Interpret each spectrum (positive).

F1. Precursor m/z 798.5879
m/z 145.101 / 8.5 C11H13+; 149.133 / 3.2; 215.180 / 4.1 C16H23+; 309.258 / 42.5 C23H33+; 310.261 / 10.4; 319.242 / 2.4; 337.253 / 11.6 C24H33O+; 338.256 / 3.0; 355.263 / 40.4 C24H35O2+; 356.267 / 11.2; 373.274 / 72.5 C24H37O3+; 374.277 / 17.1; 391.284 / 100.0 C24H39O4+; 392.288 / 25.5
Result: [2M+NH4]+ of C24H38O4; probably 12-Ketolithocholic acid, CC(CCC(=O)O)C1CCC2C3CCC4CC(O)CCC4(C)C3CC(=O)C12C or a near isomer. This ion alone may not settle the call. Retention time: 282 s.

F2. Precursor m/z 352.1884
m/z 67.055 / 9.4 C5H7+; 81.070 / 12.0 C6H9+; 90.977 / 14.5; 93.070 / 7.6 C7H9+; 107.086 / 8.3 C8H11+; 109.102 / 11.2 C8H13+; 125.096 / 8.4 C8H13O+; 133.101 / 9.0 C10H13+; 135.081 / 7.6 C9H11O+; 145.102 / 7.5 C11H13+; 208.089 / 8.0; 317.212 / 10.2; 334.239 / 19.9; 352.189 / 100.0 C20H27NNaO3+ precursor
Result: Likely formula C20H27NO3 ([M+Na]+, ion C20H27NNaO3+). This ion alone may not settle the call. Retention time: 272 s.

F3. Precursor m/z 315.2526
m/z 67.055 / 44.0 C5H7+; 69.070 / 19.9 C5H9+; 71.049 / 13.9 C4H7O+; 81.070 / 75.7 C6H9+; 83.086 / 23.4 C6H11+; 95.086 / 100.0 C7H11+; 97.101 / 28.5 C7H13+; 109.101 / 79.0 C8H13+; 121.101 / 16.8 C9H13+; 123.117 / 37.9 C9H15+; 135.117 / 17.6 C10H15+; 261.221 / 13.9 C18H29O+; 279.232 / 77.8 C18H31O2+; 280.235 / 16.5
Result: Tentatively the lipid FA 18:1;O2 (C18H34O4, [M+H]+). Retention time: 278 s.

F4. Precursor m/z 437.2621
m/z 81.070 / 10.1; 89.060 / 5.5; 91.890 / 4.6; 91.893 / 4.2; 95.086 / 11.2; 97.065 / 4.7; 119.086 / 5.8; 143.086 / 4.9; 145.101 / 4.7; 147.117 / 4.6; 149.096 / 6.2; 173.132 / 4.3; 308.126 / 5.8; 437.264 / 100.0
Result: Small ions: 173.132 C13H17+, 149.096 C10H13O+, 147.117 C11H15+, 145.101 C11H13+, 143.086 C11H11+, 119.086 C9H11+, 97.065 C6H9O+, 95.086 C7H11+, 89.060 C4H9O2+, 81.070 C6H9+. Possible markers: 89.060 (polyethylene glycol unit). Retention time: 278 s.

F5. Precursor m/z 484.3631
m/z 81.070 / 5.0 C6H9+; 93.070 / 4.7 C7H9+; 95.086 / 6.2 C7H11+; 145.101 / 7.3 C11H13+; 159.117 / 5.6 C12H15+; 162.113 / 100.0 C7H16NO3+; 213.164 / 7.6 C16H21+; 227.180 / 4.7 C17H23+; 395.294 / 6.9 C27H39O2+; 413.305 / 61.8 C27H41O3+; 414.308 / 21.2; 426.194 / 4.7; 431.316 / 18.3 C27H43O4+; 432.319 / 5.8
Result: Ion formula probably C27H50NO6+. Class: Steroids and steroid derivatives. Retention time: 260 s.

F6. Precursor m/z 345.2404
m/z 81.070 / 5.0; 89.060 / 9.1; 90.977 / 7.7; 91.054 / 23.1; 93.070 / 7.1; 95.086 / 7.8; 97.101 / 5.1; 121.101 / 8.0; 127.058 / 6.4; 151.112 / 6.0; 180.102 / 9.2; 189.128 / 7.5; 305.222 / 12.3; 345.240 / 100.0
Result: Small ions: 151.112 C10H15O+, 121.101 C9H13+, 97.101 C7H13+, 95.086 C7H11+, 93.070 C7H9+, 91.054 C7H7+, 89.060 C4H9O2+, 81.070 C6H9+. Possible markers: 91.054 (benzyl or tropylium), 89.060 (polyethylene glycol unit). Retention time: 269 s.

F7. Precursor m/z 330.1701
m/z 69.070 / 58.7 C5H9+; 81.070 / 92.6 C6H9+; 95.086 / 100.0 C7H11+; 99.081 / 39.4 C6H11O+; 109.101 / 71.2 C8H13+; 121.101 / 87.0 C9H13+; 123.081 / 38.9 C8H11O+; 123.117 / 49.5 C9H15+; 135.117 / 69.2 C10H15+; 145.102 / 39.1 C11H13+; 259.206 / 48.0; 277.216 / 88.5; 279.231 / 61.7; 295.227 / 59.7
Result: Ion formula probably C19H24NO4+. Retention time: 261 s.

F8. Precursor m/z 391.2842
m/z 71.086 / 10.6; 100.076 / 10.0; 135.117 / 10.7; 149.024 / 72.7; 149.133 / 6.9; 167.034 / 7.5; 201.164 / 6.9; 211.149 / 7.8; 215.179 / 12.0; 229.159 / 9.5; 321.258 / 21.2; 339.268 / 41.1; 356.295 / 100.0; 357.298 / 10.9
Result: Likely formula C24H38O4 ([M+H]+, ion C24H39O4+). Retention time: 269 s.

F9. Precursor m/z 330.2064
m/z 67.055 / 3.4 C5H7+; 69.070 / 3.4 C5H9+; 81.070 / 2.6 C6H9+; 86.097 / 15.1 C5H12N+; 112.076 / 7.0 C6H10NO+; 121.101 / 3.6 C9H13+; 123.044 / 7.3 C7H7O2+; 149.060 / 3.5 C9H9O2+; 163.039 / 2.3 C9H7O3+; 201.092 / 2.7 C13H13O2+; 277.216 / 5.1; 293.211 / 3.0; 295.227 / 3.7; 330.206 / 100.0 C20H28NO3+ precursor
Result: Likely formula C20H27NO3 ([M+H]+, ion C20H28NO3+). Retention time: 271 s.
Chance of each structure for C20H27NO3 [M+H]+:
- O=C(C=CCCCCC=Cc1ccc(O)c(O)c1)N1CCCCC1 (in silico) 22%
- something else 78%

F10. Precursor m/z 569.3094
m/z 81.070 / 11.7 C6H9+; 119.062 / 8.1; 121.101 / 8.9 C9H13+; 126.022 / 8.6; 146.059 / 9.7; 202.084 / 100.0 C10H13NNaO2+; 257.165 / 11.4 C16H21N2O+; 313.152 / 42.8 C16H22N2NaO3+; 314.156 / 14.5; 321.157 / 9.0; 325.152 / 17.1 C17H22N2NaO3+; 326.156 / 13.1 C23H20NO+; 462.256 / 8.3 C31H32N3O+; 569.313 / 12.0 C32H42N4NaO4+ precursor
Result: Ion formula probably C32H42N4NaO4+. Retention time: 259 s.

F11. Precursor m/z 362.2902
m/z 67.055 / 44.3 C5H7+; 71.086 / 37.0 C5H11+; 81.070 / 50.7 C6H9+; 93.070 / 34.1 C7H9+; 99.081 / 32.8 C6H11O+; 107.086 / 34.1 C8H11+; 125.096 / 40.9 C8H13O+; 135.117 / 31.6 C10H15+; 149.133 / 66.8 C11H17+; 159.117 / 36.4 C12H15+; 195.139 / 100.0 C12H19O2+; 203.128 / 33.9 C10H19O4+; 227.164 / 41.6; 277.217 / 61.5 C18H29O2+
Result: Likely formula C19H36O5 ([M+NH4]+, ion C19H40NO5+). Class: Fatty Acyls. Retention time: 267 s.

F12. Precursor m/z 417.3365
m/z 81.070 / 41.4 C6H9+; 95.086 / 26.3 C7H11+; 105.070 / 19.8 C8H9+; 107.086 / 20.6 C8H11+; 109.101 / 35.3 C8H13+; 118.087 / 41.8; 145.101 / 41.3 C11H13+; 147.117 / 24.6 C11H15+; 159.117 / 20.5 C12H15+; 253.195 / 19.9; 381.315 / 100.0 C27H41O+; 382.318 / 33.1; 399.326 / 37.8 C27H43O2+; 417.337 / 19.5 C27H45O3+ precursor
Result: Likely formula C27H48O5 ([M+H-2H2O]+, ion C27H45O3+). Class: Steroids and steroid derivatives. Retention time: 262 s.
Chance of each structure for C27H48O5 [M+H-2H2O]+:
- CC(CO)CC(O)CC(C)C1CCC2C3C(O)CC4CC(O)CCC4(C)C3CC(O)C12C 6%
- Latimerol, CC(CCCC(CO)CO)C1CCC2C3C(O)CC4CC(O)CCC4(C)C3CC(O)C12C 5%
- 5beta-Bufol, CC(CCCC(C)(O)CO)C1CCC2C3C(O)CC4CC(O)CCC4(C)C3CC(O)C12C 4%
- something else 85%

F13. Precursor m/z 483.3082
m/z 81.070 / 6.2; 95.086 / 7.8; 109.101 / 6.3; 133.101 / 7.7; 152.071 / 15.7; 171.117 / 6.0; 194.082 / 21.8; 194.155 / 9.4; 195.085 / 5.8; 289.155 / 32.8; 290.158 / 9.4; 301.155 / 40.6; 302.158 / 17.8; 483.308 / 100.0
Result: Small ions: 171.117 C13H15+, 152.071 C8H10NO2+, 133.101 C10H13+, 109.101 C8H13+, 95.086 C7H11+, 81.070 C6H9+. Retention time: 286 s.

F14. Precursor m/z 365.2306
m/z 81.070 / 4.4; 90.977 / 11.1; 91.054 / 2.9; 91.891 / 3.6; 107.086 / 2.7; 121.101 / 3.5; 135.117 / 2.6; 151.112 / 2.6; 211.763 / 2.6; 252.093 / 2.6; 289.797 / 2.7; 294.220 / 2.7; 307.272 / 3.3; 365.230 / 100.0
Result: Small ions: 151.112 C10H15O+, 135.117 C10H15+, 121.101 C9H13+, 107.086 C8H11+, 91.054 C7H7+, 81.070 C6H9+. Possible markers: 91.054 (benzyl or tropylium). Retention time: 258 s.

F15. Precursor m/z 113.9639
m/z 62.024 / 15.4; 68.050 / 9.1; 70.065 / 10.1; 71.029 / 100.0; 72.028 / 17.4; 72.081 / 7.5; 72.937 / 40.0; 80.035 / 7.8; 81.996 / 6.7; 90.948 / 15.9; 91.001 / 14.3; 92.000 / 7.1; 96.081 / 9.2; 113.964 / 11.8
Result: Not annotated. Retention time: 260 s.

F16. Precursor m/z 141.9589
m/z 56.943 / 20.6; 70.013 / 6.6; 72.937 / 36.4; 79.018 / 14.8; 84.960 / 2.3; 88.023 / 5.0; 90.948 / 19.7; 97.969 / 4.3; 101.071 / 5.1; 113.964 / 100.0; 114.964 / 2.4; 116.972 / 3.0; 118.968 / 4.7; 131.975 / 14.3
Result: Likely inorganic or metal-containing ion. Retention time: 284 s.

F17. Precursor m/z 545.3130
m/z 124.076 / 10.2 C7H10NO+; 134.097 / 5.7 C9H12N+; 180.102 / 100.0 C10H14NO2+; 181.106 / 10.2; 255.149 / 13.6 C16H19N2O+; 297.160 / 3.0; 298.167 / 2.8; 303.170 / 34.6 C17H23N2O3+; 304.174 / 5.9; 420.228 / 2.9
Result: Likely formula C32H40N4O4 ([M+H]+, ion C32H41N4O4+). Retention time: 263 s.

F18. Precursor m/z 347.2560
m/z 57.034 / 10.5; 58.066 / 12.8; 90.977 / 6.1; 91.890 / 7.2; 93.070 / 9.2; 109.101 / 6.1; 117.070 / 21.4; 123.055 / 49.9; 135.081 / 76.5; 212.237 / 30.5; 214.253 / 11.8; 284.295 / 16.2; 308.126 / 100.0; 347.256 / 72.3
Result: Ion formula probably C20H36NaO3+. This ion alone may not settle the call. Retention time: 284 s.

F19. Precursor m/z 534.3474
m/z 81.070 / 22.6 C6H9+; 95.086 / 23.6 C7H11+; 109.101 / 19.8 C8H13+; 145.101 / 22.5 C11H13+; 213.164 / 20.0 C16H21+; 215.180 / 17.1 C16H23+; 365.320 / 39.8; 366.325 / 14.9; 383.331 / 100.0; 384.335 / 27.6; 401.342 / 75.9; 402.345 / 14.8; 463.288 / 55.7 C27H43O4S+; 481.298 / 18.0 C27H45O5S+
Result: Likely formula C27H48O7S ([M+NH4]+, ion C27H52NO7S+). Class: Steroids and steroid derivatives. Retention time: 275 s.
Chance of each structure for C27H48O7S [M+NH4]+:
- CC(CCCC(C)C1CCC2C3C(O)CC4CC(O)CCC4(C)C3CC(O)C12C)COS(=O)(=O)O (in silico) 13%
- something else 87%

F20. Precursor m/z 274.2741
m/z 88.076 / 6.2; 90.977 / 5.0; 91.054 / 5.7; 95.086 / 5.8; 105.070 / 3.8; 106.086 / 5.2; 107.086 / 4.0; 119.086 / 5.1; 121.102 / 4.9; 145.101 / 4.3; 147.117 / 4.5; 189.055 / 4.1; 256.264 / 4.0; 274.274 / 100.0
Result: Composition C16H36NO2+; not identified further. Retention time: 274 s.

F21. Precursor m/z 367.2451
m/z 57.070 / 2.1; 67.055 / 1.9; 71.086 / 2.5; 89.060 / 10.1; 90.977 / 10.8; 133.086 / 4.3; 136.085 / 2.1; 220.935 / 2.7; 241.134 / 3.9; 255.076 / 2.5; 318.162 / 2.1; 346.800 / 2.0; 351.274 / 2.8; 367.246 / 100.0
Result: Small ions: 133.086 C6H13O3+, 89.060 C4H9O2+, 71.086 C5H11+, 67.055 C5H7+, 57.070 C4H9+. Possible markers: 133.086 (polyethylene glycol unit), 89.060 (polyethylene glycol unit). Retention time: 283 s.

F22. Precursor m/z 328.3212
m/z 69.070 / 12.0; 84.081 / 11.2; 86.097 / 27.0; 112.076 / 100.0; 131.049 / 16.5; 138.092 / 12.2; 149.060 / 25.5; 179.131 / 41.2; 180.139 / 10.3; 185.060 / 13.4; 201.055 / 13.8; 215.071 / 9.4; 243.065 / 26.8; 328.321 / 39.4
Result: Ion formula probably C20H42NO2+. Retention time: 264 s.

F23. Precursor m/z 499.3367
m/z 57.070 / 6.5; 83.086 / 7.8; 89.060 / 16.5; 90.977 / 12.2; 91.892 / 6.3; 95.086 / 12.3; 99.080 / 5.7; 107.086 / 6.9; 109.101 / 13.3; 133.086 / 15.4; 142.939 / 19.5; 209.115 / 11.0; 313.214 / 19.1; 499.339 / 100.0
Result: Small ions: 133.086 C6H13O3+, 109.101 C8H13+, 107.086 C8H11+, 99.080 C6H11O+, 95.086 C7H11+, 89.060 C4H9O2+, 83.086 C6H11+, 57.070 C4H9+. Possible markers: 133.086 (polyethylene glycol unit), 89.060 (polyethylene glycol unit). Retention time: 285 s.

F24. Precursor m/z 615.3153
m/z 146.058 / 11.5 C7H9NNaO+; 184.074 / 2.4; 188.068 / 3.4; 190.084 / 3.5; 202.084 / 81.1 C10H13NNaO2+; 203.088 / 8.1; 281.162 / 3.8; 313.152 / 100.0; 314.156 / 15.3; 325.152 / 32.0; 326.156 / 6.0
Result: [M+Na]+ of C33H44N4O6, probably Urobilinogen, CCC1=C(C)C(Cc2[nH]c(Cc3[nH]c(CC4NC(=O)C(C)=C4CC)c(C)c3CCC(=O)O)c(CCC(=O)O)c2C)NC1=O. Retention time: 270 s.
Chance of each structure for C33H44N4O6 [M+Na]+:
- Urobilinogen, CCC1=C(C)C(Cc2[nH]c(Cc3[nH]c(CC4NC(=O)C(C)=C4CC)c(C)c3CCC(=O)O)c(CCC(=O)O)c2C)NC1=O 73%
- CCC1=C(C)C(Cc2[nH]c(Cc3[nH]c(CC4NC(=O)C(CC)=C4C)c(C)c3CCC(=O)O)c(CCC(=O)O)c2C)NC1=O 8%
- something else 19%

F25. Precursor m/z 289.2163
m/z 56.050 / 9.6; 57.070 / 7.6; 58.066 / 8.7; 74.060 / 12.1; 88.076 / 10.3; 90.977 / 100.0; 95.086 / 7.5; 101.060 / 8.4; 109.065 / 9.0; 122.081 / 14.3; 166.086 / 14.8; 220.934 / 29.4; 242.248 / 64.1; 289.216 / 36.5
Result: Small ions: 109.065 C7H9O+, 101.060 C5H9O2+, 95.086 C7H11+, 88.076 C4H10NO+, 74.060 C3H8NO+, 58.066 C3H8N+, 57.070 C4H9+, 56.050 C3H6N+. Retention time: 260 s.

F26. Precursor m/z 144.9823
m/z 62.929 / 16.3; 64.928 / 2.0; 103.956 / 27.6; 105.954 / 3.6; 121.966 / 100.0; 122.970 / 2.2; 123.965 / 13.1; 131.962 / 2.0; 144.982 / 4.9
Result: Likely inorganic or metal-containing ion. Retention time: 282 s.

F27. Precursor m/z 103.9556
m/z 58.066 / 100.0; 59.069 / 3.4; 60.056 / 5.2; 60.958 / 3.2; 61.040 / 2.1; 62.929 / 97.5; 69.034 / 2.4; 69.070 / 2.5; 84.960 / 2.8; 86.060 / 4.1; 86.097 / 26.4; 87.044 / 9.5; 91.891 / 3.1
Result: No confident match or formula. Retention time: 266 s.

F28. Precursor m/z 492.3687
m/z 81.070 / 10.6 C6H9+; 91.891 / 9.4; 100.076 / 100.0 C5H10NO+; 105.070 / 8.4 C8H9+; 107.086 / 10.9 C8H11+; 109.102 / 10.5 C8H13+; 118.086 / 26.8 C5H12NO2+; 119.086 / 8.9 C9H11+; 133.102 / 8.6 C10H13+; 135.117 / 10.9 C10H15+; 200.129 / 8.4 C10H18NO3+; 339.270 / 9.2; 456.347 / 42.9 C29H46NO3+; 457.351 / 16.2
Result: [M+H]+ of C29H49NO5; a weak lead is Val-DCA, CC(C)C(NC(=O)CCC(C)C1CCC2C3CCC4CC(O)CCC4(C)C3CC(O)C12C)C(=O)O or something close to it. Retention time: 275 s.

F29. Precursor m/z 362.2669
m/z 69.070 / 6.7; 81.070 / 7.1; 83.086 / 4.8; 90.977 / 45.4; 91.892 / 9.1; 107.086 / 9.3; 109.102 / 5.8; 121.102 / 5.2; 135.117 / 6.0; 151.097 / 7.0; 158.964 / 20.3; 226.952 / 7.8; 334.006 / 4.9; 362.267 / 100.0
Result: Small ions: 151.097 C6H15O4+, 135.117 C10H15+, 121.102 C9H13+, 109.102 C8H13+, 107.086 C8H11+, 83.086 C6H11+, 81.070 C6H9+, 69.070 C5H9+. Retention time: 287 s.

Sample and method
Sample origin: Homo sapiens
Acquired on: Q Exactive
Study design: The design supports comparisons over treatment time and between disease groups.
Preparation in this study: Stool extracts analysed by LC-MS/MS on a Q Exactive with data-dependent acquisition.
Clinical group: ulcerative colitis
Material: feces
Time: week 14
Title: Untargeted Metabolomics Samples UCSD
